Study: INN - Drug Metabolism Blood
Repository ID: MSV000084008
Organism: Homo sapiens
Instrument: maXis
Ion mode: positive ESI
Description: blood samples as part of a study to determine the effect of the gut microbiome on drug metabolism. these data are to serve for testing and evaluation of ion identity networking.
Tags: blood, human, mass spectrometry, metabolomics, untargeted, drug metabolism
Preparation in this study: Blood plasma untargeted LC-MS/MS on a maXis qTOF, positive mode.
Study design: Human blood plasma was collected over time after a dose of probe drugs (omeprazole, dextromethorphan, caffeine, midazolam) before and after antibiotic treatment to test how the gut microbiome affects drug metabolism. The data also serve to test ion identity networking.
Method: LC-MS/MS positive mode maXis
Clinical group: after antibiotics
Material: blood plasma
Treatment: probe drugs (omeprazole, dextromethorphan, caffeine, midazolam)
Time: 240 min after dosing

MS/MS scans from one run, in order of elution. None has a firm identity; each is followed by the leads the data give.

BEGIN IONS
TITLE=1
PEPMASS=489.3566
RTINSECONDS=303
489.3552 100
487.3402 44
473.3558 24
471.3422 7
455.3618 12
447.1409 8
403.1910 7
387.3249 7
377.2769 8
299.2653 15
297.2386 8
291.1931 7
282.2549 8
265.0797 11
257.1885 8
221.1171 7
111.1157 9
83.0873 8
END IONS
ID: Mass differences fit H2O to 471.3422. Tentative composition C30H49O5+. This scan alone may not settle the call.

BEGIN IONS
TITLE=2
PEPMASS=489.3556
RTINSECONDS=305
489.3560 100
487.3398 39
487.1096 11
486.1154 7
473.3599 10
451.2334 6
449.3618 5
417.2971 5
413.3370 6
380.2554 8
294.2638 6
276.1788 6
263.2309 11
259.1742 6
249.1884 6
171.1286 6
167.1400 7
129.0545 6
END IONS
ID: Ion formula C30H49O5+; adduct and structure open. This scan alone may not settle the call.

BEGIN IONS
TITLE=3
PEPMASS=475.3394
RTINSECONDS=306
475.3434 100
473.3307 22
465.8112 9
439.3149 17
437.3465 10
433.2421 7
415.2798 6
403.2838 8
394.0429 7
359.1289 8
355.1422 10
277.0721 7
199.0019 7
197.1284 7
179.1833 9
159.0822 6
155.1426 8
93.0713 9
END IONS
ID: Mass differences fit 2 H2O to 439.3149. Tentative composition C29H47O5+. This scan alone may not settle the call.

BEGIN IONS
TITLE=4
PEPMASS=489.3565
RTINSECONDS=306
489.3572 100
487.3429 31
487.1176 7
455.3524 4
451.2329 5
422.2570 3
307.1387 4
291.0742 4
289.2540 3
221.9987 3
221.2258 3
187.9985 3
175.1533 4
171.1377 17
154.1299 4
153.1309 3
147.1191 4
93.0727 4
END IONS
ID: Ion formula C30H49O5+; adduct and structure open. This scan alone may not settle the call.

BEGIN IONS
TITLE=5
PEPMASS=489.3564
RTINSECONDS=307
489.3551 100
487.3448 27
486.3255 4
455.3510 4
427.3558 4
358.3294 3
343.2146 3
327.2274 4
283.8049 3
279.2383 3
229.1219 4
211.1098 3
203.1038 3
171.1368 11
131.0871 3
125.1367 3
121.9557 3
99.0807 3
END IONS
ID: Ion formula C30H49O5+; adduct and structure open. This scan alone may not settle the call.

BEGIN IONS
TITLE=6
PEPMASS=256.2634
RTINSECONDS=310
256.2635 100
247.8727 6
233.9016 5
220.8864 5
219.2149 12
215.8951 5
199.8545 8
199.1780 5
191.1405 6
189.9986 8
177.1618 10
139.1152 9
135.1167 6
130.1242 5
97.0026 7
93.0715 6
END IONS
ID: Tentative composition C16H34NO+. This scan alone may not settle the call.

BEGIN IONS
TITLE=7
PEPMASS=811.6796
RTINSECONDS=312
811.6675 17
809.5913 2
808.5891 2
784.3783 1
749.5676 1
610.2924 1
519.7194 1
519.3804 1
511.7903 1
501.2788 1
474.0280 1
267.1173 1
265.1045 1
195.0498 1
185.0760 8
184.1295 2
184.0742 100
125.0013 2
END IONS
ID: A weak lead: SM 42:3;O2, C47H91N2O6P, [M+H]+. This scan alone may not settle the call.

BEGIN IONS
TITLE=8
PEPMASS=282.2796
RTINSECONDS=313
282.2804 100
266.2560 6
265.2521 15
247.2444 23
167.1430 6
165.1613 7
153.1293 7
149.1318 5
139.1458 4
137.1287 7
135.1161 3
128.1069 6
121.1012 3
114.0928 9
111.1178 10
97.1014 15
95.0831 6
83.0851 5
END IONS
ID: Mass differences fit NH3 to 265.2521, H2O + NH3 to 247.2444. Ion formula C18H36NO+; adduct and structure open.
